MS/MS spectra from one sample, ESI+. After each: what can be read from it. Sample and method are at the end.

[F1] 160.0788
strong (>30%): 75.0260 [C3H7S+ loss of C4H7NO] 92.0525 [C3H10NS+ loss of C4H4O] 118.0317 [C4H8NOS+ loss of C3H6]
medium (5-30%): 74.0419 93.0367 [C3H9OS+ loss of C4H5N] 105.0699 114.0909 [C6H12NO+ loss of CH2S] 133.0647 136.0425 160.0764
weak (<5%): 95.0851 [C7H11+ loss of H3NOS]
Annotation: Ion formula probably C7H14NOS+. (p = 0.57). RT = 9.7 min

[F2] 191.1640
strong (>30%): 59.0493 [C3H7O+ loss of C7H16O2] 119.0490
medium (5-30%): 57.0701 [C4H9+ loss of C6H14O3] 73.0648 [C4H9O+ loss of C6H14O2] 101.0596 [C5H9O2+ loss of C5H14O] 108.9043 133.1013 149.0233 149.9307 150.0267
Annotation: Ion formula probably C10H23O3+. (p = 0.52). RT = 10.1 min.
Ranked candidates for C10H22O3 [M+H]+: 1-(1-butoxypropan-2-yloxy)propan-2-ol, CCCCOCC(C)OCC(C)O 0.27; something else 0.73

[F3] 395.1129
strong (>30%): 107.0490 [C7H7O+] 121.0284 [C7H5O2+] 137.0232 [C7H5O3+] 147.0440 [C9H7O2+] 241.0493 [C14H9O4+ loss of C8H10O3] 259.0596 [C14H11O5+ loss of C8H8O2]
medium (5-30%): 119.0488 [C8H7O+] 123.0440 [C7H7O2+] 149.0229 [C8H5O3+] 239.0696 [C15H11O3+ loss of C7H8O4] 243.0654 [C14H11O4+ loss of C8H8O3] 255.0642 [C15H11O4+ loss of C7H8O3] 271.0601 [C15H11O5+ loss of C7H8O2] 283.0594 [C16H11O5+ loss of C6H8O2]
Annotation: C22H19O7+; most likely C22H18O7 as [M+H]+. No structure assigned. (p = 0.83). RT = 10.1 min

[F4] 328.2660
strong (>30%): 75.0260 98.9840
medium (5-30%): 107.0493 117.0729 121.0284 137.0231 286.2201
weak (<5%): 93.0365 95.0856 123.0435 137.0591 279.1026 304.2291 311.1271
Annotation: Mass differences fit C3H6 to 286.2201. Low-mass fragments fit 107.0493 C7H7O+. Formula: undetermined. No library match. RT = 10.0 min

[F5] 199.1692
strong (>30%): 81.0698 [C6H9+ loss of C6H14O2] 95.0855 [C7H11+ loss of C5H12O2] 158.1537
medium (5-30%): 57.0701 [C4H9+ loss of C8H14O2] 67.0543 [C5H7+ loss of C7H16O2] 69.0698 [C5H9+ loss of C7H14O2] 71.0491 [C4H7O+ loss of C8H16O] 74.0964 79.0541 [C6H7+ loss of C6H16O2] 93.0698 [C7H9+ loss of C5H14O2] 107.0853 [C8H11+ loss of C4H12O2] 109.1011 [C8H13+ loss of C4H10O2] 121.1009 [C9H13+ loss of C3H10O2] 163.1481 [C12H19+ loss of 2 H2O]
Annotation: C12H23O2+; most likely C12H22O2 as [M+H]+. No structure assigned. (p = 0.92). RT = 10.1 min

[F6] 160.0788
strong (>30%): 75.0260 [C3H7S+ loss of C4H7NO] 92.0525 [C3H10NS+ loss of C4H4O] 118.0317 [C4H8NOS+ loss of C3H6] 131.0490
medium (5-30%): 74.0419 95.0854 [C7H11+ loss of H3NOS] 103.0539 105.0697 114.0915 [C6H12NO+ loss of CH2S] 117.0700 133.0647 136.0420 160.0762
weak (<5%): 119.0492
Annotation: Ion formula probably C7H14NOS+. (p = 0.57). RT = 9.9 min

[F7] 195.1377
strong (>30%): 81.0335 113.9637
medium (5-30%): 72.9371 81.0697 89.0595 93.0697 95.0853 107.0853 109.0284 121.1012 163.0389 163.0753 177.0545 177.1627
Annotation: C12H19O2+; most likely C12H18O2 as [M+H]+. No structure assigned. Some main peaks are unassigned, so the spectrum may be mixed. RT = 9.9 min

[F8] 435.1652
strong (>30%): 167.0703 [C9H11O3+] 181.0493 [C9H9O4+] 233.0804 [C13H13O4+] 249.1119 [C14H17O4+ loss of C8H10O5]
medium (5-30%): 107.0490 [C7H7O+] 137.0596 [C8H9O2+] 149.0598 [C9H9O2+] 168.0742 177.0546 [C10H9O3+] 187.0757 [C12H11O2+] 191.0703 [C11H11O3+] 209.0813 [C11H13O4+] 219.1017 [C13H15O3+] 221.0812 [C12H13O4+]
Annotation: [M+H]+ of C22H26O9; a weak lead is Ciwujiatone, COc1cc(C(=O)C2COC(c3cc(OC)c(O)c(OC)c3)C2CO)cc(OC)c1O or something close to it. (p = 0.51). RT = 9.6 min.
Ranked candidates for C22H26O9 [M+H]+: Ciwujiatone, COc1cc(C(=O)C2COC(c3cc(OC)c(O)c(OC)c3)C2CO)cc(OC)c1O 0.39; something else 0.61

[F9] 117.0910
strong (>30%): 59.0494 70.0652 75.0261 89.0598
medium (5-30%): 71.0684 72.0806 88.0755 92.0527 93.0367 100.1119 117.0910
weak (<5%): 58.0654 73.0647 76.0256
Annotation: Mass differences fit C2H4 to 89.0598. Low-mass fragments fit 89.0598 C4H9O2+, 88.0755 C4H10NO+, 72.0806 C4H10N+, 70.0652 C4H8N+, 59.0494 C3H7O+. Possible markers: 89.0598 (polyethylene glycol unit), 70.0652 (proline immonium). Formula: undetermined. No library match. RT = 10.0 min

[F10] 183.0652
strong (>30%): 95.0490 [C6H7O+ loss of C3H4O3] 113.9636 123.0440 [C7H7O2+ loss of C2H4O2]
medium (5-30%): 77.0386 [C6H5+ loss of C3H6O4] 81.0698 [C6H9+ loss of C3H2O4] 95.0856 [C7H11+ loss of C2O4] 97.9685 98.9839 100.9566 105.0336 [C7H5O+ loss of C2H6O3] 140.0467 [C7H8O3+•] 141.9589 155.0703 [C8H11O3+ loss of CO] 183.0640 [precursor]
Annotation: C9H11O4+; most likely C9H10O4 as [M+H]+. No structure assigned. (p = 0.99). RT = 10.1 min.
Ranked candidates for C9H10O4 [M+H]+: Syringaldehyde, COc1cc(C=O)cc(OC)c1O 0.19; something else 0.81

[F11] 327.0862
strong (>30%): 137.0232 [C7H5O3+ loss of C11H10O3]
medium (5-30%): 98.9841 130.9995 133.9625 217.0497 [C12H9O4+ loss of C6H6O2]
weak (<5%): 75.0260 107.0491 [C7H7O+] 133.9528 141.8227
Annotation: Ion formula probably C18H15O6+. Another ion of the same compound would help confirm this. (p = 0.53). RT = 9.7 min

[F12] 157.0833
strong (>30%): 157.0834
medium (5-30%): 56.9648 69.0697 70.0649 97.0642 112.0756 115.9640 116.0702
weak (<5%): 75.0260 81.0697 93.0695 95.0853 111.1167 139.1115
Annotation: Low-mass fragments fit 116.0702 C5H10NO2+, 112.0756 C6H10NO+. Formula: undetermined. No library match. RT = 9.6 min

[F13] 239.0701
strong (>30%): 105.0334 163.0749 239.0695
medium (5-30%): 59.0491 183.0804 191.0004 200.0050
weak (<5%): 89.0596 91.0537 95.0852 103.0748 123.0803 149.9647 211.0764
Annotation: The ion is C15H11O3+. May be an in-source fragment. RT = 9.7 min

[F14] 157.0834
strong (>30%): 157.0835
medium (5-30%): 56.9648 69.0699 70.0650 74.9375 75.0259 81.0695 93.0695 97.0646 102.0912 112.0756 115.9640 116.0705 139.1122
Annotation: Low-mass fragments fit 116.0705 C5H10NO2+, 112.0756 C6H10NO+. Formula: undetermined. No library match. RT = 9.8 min

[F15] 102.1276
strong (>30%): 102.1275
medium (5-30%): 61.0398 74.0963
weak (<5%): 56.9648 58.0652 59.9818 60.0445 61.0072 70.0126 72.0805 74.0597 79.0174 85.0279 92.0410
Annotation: The ion is C6H16N+. RT = 9.7 min

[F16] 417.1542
strong (>30%): 181.0494 [C9H9O4+]
medium (5-30%): 167.0703 [C9H11O3+] 191.0699 [C11H11O3+] 217.0856 [C13H13O3+] 263.0921 371.1466
weak (<5%): 174.1536 174.1665 185.8788 245.0810
Annotation: C22H25O8+; most likely C22H24O8 as [M+H]+. No structure assigned. (p = 0.77). RT = 9.7 min

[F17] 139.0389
strong (>30%): 56.9650 93.0334 [C6H5O+ loss of CH2O2] 95.0491 [C6H7O+ loss of CO2] 111.0439 [C6H7O2+ loss of CO] 139.0390 [precursor]
medium (5-30%): 65.0385 [C5H5+ loss of C2H2O3] 69.0335 [C4H5O+ loss of C3H2O2] 79.9813 83.0489 [C5H7O+ loss of C2O2] 93.0697 98.9611 98.9841 121.0285 [C7H5O2+ loss of H2O] 121.1010
Annotation: [M+H]+ of C7H6O3; a weak lead is 3,4-Dihydroxybenzaldehyde, O=Cc1ccc(O)c(O)c1 or something close to it. (p = 0.58). RT = 10.1 min.
Ranked candidates for C7H6O3 [M+H]+: 3,4-Dihydroxybenzaldehyde, O=Cc1ccc(O)c(O)c1 0.29; 2,3-Dihydroxybenzaldehyde, O=Cc1cccc(O)c1O 0.06; 2,5-Dihydroxybenzaldehyde, O=Cc1cc(O)ccc1O 0.04; something else 0.61

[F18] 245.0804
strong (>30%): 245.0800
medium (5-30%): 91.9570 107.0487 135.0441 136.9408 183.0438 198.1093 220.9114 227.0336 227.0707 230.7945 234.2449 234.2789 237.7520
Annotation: Ion formula probably C14H13O4+. May be an in-source fragment. RT = 9.8 min

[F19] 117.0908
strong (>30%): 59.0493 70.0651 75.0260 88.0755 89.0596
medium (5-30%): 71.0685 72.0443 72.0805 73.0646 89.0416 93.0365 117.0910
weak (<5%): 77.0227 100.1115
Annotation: Mass differences fit C2H4 to 89.0596. Low-mass fragments fit 89.0596 C4H9O2+, 88.0755 C4H10NO+, 73.0646 C4H9O+, 72.0805 C4H10N+, 72.0443 C3H6NO+, 70.0651 C4H8N+, 59.0493 C3H7O+. Possible markers: 89.0596 (polyethylene glycol unit), 70.0651 (proline immonium). Formula: undetermined. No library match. RT = 9.7 min

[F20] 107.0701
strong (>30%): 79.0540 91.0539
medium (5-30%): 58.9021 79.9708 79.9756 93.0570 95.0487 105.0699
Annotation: The ion is C4H11O3+. This scan alone may not settle the call. RT = 9.7 min

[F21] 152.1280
strong (>30%): 73.0647 [C4H9O+ loss of C2H9NO2] 89.0596 [C4H9O2+ loss of C2H9NO] 135.1014 [C6H15O3+ loss of NH3]
medium (5-30%): 78.9989 115.9640 117.0908 [C6H13O2+ loss of H2O + NH3]
weak (<5%): 59.0492 74.0679 88.0040 100.0143 117.9590
Annotation: Tentatively 2-(2-Ethoxyethoxy)ethanol, CCOCCOCCO (C6H14O3, [M+NH4]+). (p = 0.66). RT = 10.1 min.
Ranked candidates for C6H14O3 [M+NH4]+: 2-(2-Ethoxyethoxy)ethanol, CCOCCOCCO 0.66; something else 0.34

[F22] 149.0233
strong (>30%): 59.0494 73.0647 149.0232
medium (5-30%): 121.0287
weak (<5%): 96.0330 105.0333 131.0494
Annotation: Ion formula probably C8H5O3+. The call may need more than this one scan. Some main peaks are unassigned, so the spectrum may be mixed. RT = 9.9 min

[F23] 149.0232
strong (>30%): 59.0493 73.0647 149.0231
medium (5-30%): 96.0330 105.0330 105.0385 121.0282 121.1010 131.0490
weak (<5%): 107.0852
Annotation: Ion formula probably C8H5O3+. The call may need more than this one scan. Some main peaks are unassigned, so the spectrum may be mixed. RT = 9.7 min

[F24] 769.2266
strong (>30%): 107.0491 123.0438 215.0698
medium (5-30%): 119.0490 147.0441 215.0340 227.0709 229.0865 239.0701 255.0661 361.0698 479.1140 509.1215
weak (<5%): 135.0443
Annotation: Low-mass fragments fit 123.0438 C7H7O2+, 107.0491 C7H7O+. Formula: undetermined. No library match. RT = 9.6 min

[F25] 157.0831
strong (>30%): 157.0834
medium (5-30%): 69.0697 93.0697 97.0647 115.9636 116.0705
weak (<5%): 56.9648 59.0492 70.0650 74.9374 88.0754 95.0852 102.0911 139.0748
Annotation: Low-mass fragments fit 116.0705 C5H10NO2+, 88.0754 C4H10NO+, 59.0492 C3H7O+. Formula: undetermined. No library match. RT = 10.0 min

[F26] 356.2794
strong (>30%): 161.0959 [C11H13O+ loss of C9H25NO3] 176.1192 [C12H16O+•] 177.0908 [C11H13O2+ loss of C9H25NO2] 249.1846
medium (5-30%): 75.0260 107.0492 [C7H7O+] 118.0776 [C9H10+•] 121.0284 [C7H5O2+] 159.1169 [C12H15+ loss of C8H23NO4] 160.1241 175.1118 [C12H15O+ loss of C8H23NO3] 196.1700 [C12H22NO+ loss of C8H16O3] 250.1891
weak (<5%): 159.0795 [C11H11O+ loss of C9H27NO3]
Annotation: Tentatively 1,4-bis(2-tert-butylperoxypropan-2-yl)benzene, CC(C)(C)OOC(C)(C)c1ccc(C(C)(C)OOC(C)(C)C)cc1 (C20H34O4, [M+NH4]+). (p = 0.55). RT = 10.0 min.
Ranked candidates for C20H34O4 [M+NH4]+: 1,4-bis(2-tert-butylperoxypropan-2-yl)benzene, CC(C)(C)OOC(C)(C)c1ccc(C(C)(C)OOC(C)(C)C)cc1 0.55; something else 0.45

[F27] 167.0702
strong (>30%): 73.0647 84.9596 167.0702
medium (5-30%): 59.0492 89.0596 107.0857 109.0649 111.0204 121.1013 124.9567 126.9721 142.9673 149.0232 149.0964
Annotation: C9H11O3+; most likely C9H10O3 as [M+H]+. No structure assigned. RT = 9.7 min

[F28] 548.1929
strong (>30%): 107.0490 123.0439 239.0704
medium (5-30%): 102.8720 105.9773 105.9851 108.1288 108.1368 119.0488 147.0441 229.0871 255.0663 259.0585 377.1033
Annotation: Low-mass fragments fit 123.0439 C7H7O2+, 107.0490 C7H7O+. Formula: undetermined. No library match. RT = 9.8 min

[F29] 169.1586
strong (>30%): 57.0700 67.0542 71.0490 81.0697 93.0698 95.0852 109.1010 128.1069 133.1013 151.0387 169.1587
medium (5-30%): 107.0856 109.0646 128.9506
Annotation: C11H21O+; most likely C11H20O as [M+H]+. No structure assigned. RT = 10.0 min

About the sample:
Organisms in the study include: Aspergillaceae sp., Meruliaceae sp.
MS platform: Q Exactive Plus
Study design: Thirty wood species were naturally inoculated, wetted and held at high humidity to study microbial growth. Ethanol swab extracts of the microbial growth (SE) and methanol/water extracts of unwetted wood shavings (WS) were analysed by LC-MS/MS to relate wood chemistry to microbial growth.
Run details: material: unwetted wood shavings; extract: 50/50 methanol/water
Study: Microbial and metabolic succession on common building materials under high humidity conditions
